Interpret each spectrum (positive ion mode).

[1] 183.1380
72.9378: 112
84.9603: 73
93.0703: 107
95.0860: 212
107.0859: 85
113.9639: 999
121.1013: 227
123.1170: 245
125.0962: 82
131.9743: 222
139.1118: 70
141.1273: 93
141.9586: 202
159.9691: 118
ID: Likely formula C11H18O2 ([M+H]+, ion C11H19O2+). Some main peaks are unassigned, so the spectrum may be mixed. tR 173 s.

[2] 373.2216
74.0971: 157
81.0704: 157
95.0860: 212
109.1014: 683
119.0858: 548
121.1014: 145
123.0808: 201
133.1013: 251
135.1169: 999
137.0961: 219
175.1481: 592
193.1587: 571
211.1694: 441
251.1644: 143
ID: Mass differences fit C6H10O5 to 211.1694, C6H12O6 to 193.1587. Fragments with one fitting formula: 137.0961 C9H13O+, 135.1169 C10H15+, 133.1013 C10H13+, 123.0808 C8H11O+, 121.1014 C9H13+, 119.0858 C9H11+, 109.1014 C8H13+, 95.0860 C7H11+, 81.0704 C6H9+. tR 173 s.

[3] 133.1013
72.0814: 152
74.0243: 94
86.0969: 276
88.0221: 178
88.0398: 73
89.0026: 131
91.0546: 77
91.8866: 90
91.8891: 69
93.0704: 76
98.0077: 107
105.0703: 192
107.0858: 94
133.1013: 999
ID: Mass differences fit C2H4 to 105.0703, C3H6 to 91.0546. Fragments with one fitting formula: 107.0858 C8H11+, 105.0703 C8H9+, 93.0704 C7H9+, 91.0546 C7H7+. Often a marker: 91.0546 (benzyl or tropylium); isomers are possible. tR 174 s.

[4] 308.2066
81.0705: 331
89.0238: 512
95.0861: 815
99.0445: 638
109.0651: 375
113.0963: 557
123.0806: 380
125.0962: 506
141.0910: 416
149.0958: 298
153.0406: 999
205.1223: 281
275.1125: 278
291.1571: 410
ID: Likely formula C14H26O6 ([M+NH4]+, ion C14H30NO6+). Confidence 0.79. tR 177 s.
Annotated peaks: 205.1223 = C13H17O2+; 153.0406 = C4H9O6+; 149.0958 = C10H13O+; 141.0910 = C8H13O2+; 125.0962 = C8H13O+; 123.0806 = C8H11O+; 113.0963 = C7H13O+; 109.0651 = C7H9O+; 99.0445 = C5H7O2+; 95.0861 = C7H11+; 89.0238 = C3H5O3+; 81.0705 = C6H9+

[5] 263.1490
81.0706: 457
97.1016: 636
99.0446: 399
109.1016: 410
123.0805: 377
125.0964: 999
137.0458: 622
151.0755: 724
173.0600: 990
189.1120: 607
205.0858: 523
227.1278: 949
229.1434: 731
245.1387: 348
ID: A weak lead: MG 9:1;O2, C12H22O6, [M+H]+. Confidence 0.63. tR 177 s.
Annotated peaks: 245.1387 = C12H21O5+; 227.1278 = C12H19O4+; 189.1120 = C9H17O4+; 151.0755 = C9H11O2+; 125.0964 = C8H13O+; 123.0805 = C8H11O+; 109.1016 = C8H13+; 99.0446 = C5H7O2+; 97.1016 = C7H13+; 81.0706 = C6H9+

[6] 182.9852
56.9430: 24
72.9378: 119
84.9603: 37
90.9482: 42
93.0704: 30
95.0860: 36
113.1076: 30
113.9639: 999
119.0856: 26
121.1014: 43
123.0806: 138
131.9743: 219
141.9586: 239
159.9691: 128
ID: Reads as inorganic or metal-containing ion. Confidence 0.80. tR 177 s.

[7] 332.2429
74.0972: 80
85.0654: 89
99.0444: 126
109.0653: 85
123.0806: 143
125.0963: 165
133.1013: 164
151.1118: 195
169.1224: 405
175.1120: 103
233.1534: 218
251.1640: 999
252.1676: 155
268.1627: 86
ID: Likely formula C17H30O5 ([M+NH4]+, ion C17H34NO5+). Confidence 0.78. tR 178 s.
Annotated peaks: 251.1640 = C15H23O3+; 233.1534 = C15H21O2+; 175.1120 = C12H15O+; 169.1224 = C10H17O2+; 151.1118 = C10H15O+; 133.1013 = C10H13+; 125.0963 = C8H13O+; 123.0806 = C8H11O+; 109.0653 = C7H9O+; 99.0444 = C5H7O2+; 85.0654 = C5H9O+

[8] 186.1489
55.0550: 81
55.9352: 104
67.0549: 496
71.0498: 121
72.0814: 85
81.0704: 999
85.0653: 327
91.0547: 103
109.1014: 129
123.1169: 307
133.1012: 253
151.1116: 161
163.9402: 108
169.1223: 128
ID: Likely formula C10H16O2 ([M+NH4]+, ion C10H20NO2+). Confidence 0.80. tR 178 s.
Annotated peaks: 169.1223 = C10H17O2+; 151.1116 = C10H15O+; 133.1012 = C10H13+; 123.1169 = C9H15+; 109.1014 = C8H13+; 91.0547 = C7H7+; 85.0653 = C5H9O+; 81.0704 = C6H9+; 71.0498 = C4H7O+; 67.0549 = C5H7+; 55.0550 = C4H7+

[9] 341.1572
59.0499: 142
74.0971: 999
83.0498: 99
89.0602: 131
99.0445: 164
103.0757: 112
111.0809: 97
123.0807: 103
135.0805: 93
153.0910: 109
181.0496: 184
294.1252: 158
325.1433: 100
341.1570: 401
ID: The ion is C15H26NaO7+. This ion alone may not settle the call. tR 180 s.

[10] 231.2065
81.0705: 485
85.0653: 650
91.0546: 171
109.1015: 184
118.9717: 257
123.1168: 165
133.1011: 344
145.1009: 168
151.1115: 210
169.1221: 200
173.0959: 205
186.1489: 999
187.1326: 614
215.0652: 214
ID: Mass differences fit C2H7N to 186.1489. Fragments with one fitting formula: 123.1168 C9H15+, 85.0653 C5H9O+. tR 182 s.

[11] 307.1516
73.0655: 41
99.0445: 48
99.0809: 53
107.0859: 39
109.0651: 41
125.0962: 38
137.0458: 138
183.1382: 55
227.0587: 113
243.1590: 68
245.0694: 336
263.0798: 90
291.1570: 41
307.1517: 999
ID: Likely formula C15H24O5 ([M+Na]+, ion C15H24NaO5+). tR 182 s.

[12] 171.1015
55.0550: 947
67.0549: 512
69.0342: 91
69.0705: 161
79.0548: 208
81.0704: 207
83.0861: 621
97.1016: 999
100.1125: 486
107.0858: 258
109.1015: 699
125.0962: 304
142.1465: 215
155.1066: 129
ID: Likely formula C9H14O3 ([M+H]+, ion C9H15O3+). Confidence 0.75. tR 183 s.
Annotated peaks: 125.0962 = C8H13O+; 109.1015 = C8H13+; 107.0858 = C8H11+; 97.1016 = C7H13+; 83.0861 = C6H11+; 81.0704 = C6H9+; 79.0548 = C6H7+; 69.0705 = C5H9+; 69.0342 = C4H5O+; 67.0549 = C5H7+; 55.0550 = C4H7+

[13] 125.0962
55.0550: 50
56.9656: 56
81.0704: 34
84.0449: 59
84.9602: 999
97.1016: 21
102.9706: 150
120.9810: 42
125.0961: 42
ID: Likely formula C8H12O ([M+H]+, ion C8H13O+). Some main peaks are unassigned, so the spectrum may be mixed. tR 183 s.

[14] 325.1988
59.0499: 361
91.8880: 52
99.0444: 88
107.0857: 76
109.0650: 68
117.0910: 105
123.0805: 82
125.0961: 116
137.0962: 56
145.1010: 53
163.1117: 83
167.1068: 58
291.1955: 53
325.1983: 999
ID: Likely formula C16H30O5 ([M+Na]+, ion C16H30NaO5+). This ion alone may not settle the call. Confidence 0.72. tR 185 s.
Annotated peaks: 325.1983 = precursor; 167.1068 = C10H15O2+; 163.1117 = C11H15O+; 145.1010 = C11H13+; 137.0962 = C9H13O+; 125.0961 = C8H13O+; 123.0805 = C8H11O+; 117.0910 = C6H13O2+; 109.0650 = C7H9O+; 107.0857 = C8H11+; 99.0444 = C5H7O2+; 59.0499 = C3H7O+

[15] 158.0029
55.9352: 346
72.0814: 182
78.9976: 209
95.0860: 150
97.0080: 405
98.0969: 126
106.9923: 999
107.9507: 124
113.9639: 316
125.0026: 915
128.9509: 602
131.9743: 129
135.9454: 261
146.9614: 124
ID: Probably not a sample metabolite as such: iron adduct ion, FeC5H10O2+. A better scan would help confirm this. Confidence 0.95. tR 186 s.

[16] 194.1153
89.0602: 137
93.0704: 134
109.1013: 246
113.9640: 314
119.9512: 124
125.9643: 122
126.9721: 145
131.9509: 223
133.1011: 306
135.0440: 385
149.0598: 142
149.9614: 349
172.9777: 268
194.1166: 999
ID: Reads as inorganic or metal-containing ion. A better scan would help confirm this. Confidence 0.78. tR 187 s.

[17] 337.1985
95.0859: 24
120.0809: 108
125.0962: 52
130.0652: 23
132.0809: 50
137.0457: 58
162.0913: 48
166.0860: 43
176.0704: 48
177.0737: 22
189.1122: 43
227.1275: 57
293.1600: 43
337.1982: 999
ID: Fragments with one fitting formula: 162.0913 C10H12NO+, 137.0457 C5H5N4O+, 132.0809 C9H10N+, 130.0652 C9H8N+, 125.0962 C8H13O+, 120.0809 C8H10N+, 95.0859 C7H11+. Often a marker: 130.0652 (indole methylene), 120.0809 (phenylalanine immonium); isomers are possible. tR 188 s.

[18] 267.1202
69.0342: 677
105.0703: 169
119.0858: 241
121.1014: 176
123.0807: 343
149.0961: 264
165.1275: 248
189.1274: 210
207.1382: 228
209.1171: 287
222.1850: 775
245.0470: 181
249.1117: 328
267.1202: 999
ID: Likely formula C12H20O5 ([M+Na]+, ion C12H20NaO5+). Confidence 0.74. tR 188 s.
Annotated peaks: 267.1202 = precursor; 209.1171 = C12H17O3+; 165.1275 = C11H17O+; 149.0961 = C10H13O+; 123.0807 = C8H11O+; 121.1014 = C9H13+; 119.0858 = C9H11+; 105.0703 = C8H9+; 69.0342 = C4H5O+

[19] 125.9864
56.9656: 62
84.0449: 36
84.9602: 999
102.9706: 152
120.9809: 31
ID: Probably not a sample metabolite as such: calcium adduct ion, CaC3H4NO2+. Confidence 0.65. tR 189 s.

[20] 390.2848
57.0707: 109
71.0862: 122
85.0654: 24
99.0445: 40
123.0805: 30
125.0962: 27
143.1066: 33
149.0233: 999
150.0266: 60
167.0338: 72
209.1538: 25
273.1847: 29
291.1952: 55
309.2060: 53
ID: The ion is C20H40NO6+. A better scan would help confirm this. Confidence 0.91. tR 189 s.
Annotated peaks: 309.2060 = C18H29O4+; 291.1952 = C18H27O3+; 167.0338 = C8H7O4+; 149.0233 = C8H5O3+; 71.0862 = C5H11+; 57.0707 = C4H9+

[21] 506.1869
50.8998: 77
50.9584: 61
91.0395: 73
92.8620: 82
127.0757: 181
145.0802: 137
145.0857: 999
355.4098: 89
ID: Tentative formulas, best first: C21H32NO13+, score 0.53. If right, neutral C21H28O13, [M+NH4]+. Under C21H32NO13+: assigned ions: 145.0857 C7H13O3+, 127.0757 C7H11O2+, 91.0395 C3H7O3+. tR 189 s.

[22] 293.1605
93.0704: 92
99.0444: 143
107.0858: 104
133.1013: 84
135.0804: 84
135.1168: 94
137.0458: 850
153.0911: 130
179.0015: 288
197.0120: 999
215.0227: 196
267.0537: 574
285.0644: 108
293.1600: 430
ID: Ion formula probably C14H21N4O3+. This spectrum alone may not be enough to confirm it. Some main peaks are unassigned, so the spectrum may be mixed. tR 190 s.

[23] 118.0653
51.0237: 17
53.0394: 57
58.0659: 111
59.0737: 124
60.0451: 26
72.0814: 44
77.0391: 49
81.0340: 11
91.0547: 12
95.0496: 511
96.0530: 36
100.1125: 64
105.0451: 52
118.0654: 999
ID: The ion is C8H8N+. tR 191 s.

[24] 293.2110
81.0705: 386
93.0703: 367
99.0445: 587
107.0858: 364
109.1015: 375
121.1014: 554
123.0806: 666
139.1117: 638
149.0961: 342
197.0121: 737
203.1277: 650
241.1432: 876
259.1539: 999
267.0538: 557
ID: The ion is C18H29O3+. Confidence 1.00. tR 192 s.
Annotated peaks: 149.0961 = C10H13O+; 139.1117 = C9H15O+; 123.0806 = C8H11O+; 121.1014 = C9H13+; 109.1015 = C8H13+; 107.0858 = C8H11+; 99.0445 = C5H7O2+; 93.0703 = C7H9+; 81.0705 = C6H9+

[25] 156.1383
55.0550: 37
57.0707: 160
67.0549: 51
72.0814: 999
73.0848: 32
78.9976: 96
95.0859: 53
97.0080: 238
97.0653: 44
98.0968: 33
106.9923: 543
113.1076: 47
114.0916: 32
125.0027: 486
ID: Likely formula C9H17NO ([M+H]+, ion C9H18NO+). Some main peaks are unassigned, so the spectrum may be mixed. tR 192 s.

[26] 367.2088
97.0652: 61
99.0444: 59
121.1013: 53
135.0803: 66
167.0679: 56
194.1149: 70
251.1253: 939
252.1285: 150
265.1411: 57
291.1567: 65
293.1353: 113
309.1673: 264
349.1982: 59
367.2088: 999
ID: Likely formula C18H32O6 ([M+Na]+, ion C18H32NaO6+). Confidence 0.83. tR 193 s.
Annotated peaks: 367.2088 = precursor; 349.1982 = C18H30NaO5+; 309.1673 = C15H26NaO5+; 291.1567 = C15H24NaO4+; 265.1411 = C13H22NaO4+; 251.1253 = C12H20NaO4+; 167.0679 = C7H12NaO3+; 135.0803 = C9H11O+; 121.1013 = C9H13+; 99.0444 = C5H7O2+; 97.0652 = C6H9O+

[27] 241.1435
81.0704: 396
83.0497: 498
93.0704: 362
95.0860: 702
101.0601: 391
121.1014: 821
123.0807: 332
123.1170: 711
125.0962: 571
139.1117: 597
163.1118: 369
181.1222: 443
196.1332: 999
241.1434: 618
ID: Ion formula probably C13H21O4+. Confidence 0.87. tR 193 s.
Annotated peaks: 241.1434 = precursor; 181.1222 = C11H17O2+; 163.1118 = C11H15O+; 139.1117 = C9H15O+; 125.0962 = C8H13O+; 123.1170 = C9H15+; 123.0807 = C8H11O+; 121.1014 = C9H13+; 101.0601 = C5H9O2+; 95.0860 = C7H11+; 93.0704 = C7H9+; 83.0497 = C5H7O+; 81.0704 = C6H9+
Candidates for C13H20O4 [M+H]+, with the chance of each: bis(prop-2-enyl) heptanedioate, C=CCOC(=O)CCCCCC(=O)OCC=C 0.04; C#CCOC(=O)CCCCCCCCC(=O)O (in silico) 0.03; 9-acetyloxynona-2,7-dienyl acetate, CC(=O)OCC=CCCCC=CCOC(C)=O 0.03; not listed 0.90

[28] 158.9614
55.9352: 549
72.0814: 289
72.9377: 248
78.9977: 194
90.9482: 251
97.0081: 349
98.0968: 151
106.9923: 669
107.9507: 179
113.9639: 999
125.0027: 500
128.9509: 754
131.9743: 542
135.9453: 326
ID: Reads as inorganic or metal-containing ion. Confidence 0.80. tR 193 s.

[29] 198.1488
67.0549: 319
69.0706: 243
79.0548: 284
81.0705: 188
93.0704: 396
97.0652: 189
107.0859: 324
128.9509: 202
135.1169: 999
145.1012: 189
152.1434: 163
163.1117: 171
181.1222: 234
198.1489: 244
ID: Ion formula probably C11H20NO2+. Confidence 0.88. tR 194 s.
Annotated peaks: 198.1489 = precursor; 181.1222 = C11H17O2+; 163.1117 = C11H15O+; 152.1434 = C10H18N+; 145.1012 = C11H13+; 135.1169 = C10H15+; 107.0859 = C8H11+; 97.0652 = C6H9O+; 93.0704 = C7H9+; 81.0705 = C6H9+; 79.0548 = C6H7+; 69.0706 = C5H9+; 67.0549 = C5H7+

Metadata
Organism or sample type: Homo sapiens
Acquired on: Q Exactive
Study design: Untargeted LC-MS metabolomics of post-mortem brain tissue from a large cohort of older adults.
Material: brain tissue
Project: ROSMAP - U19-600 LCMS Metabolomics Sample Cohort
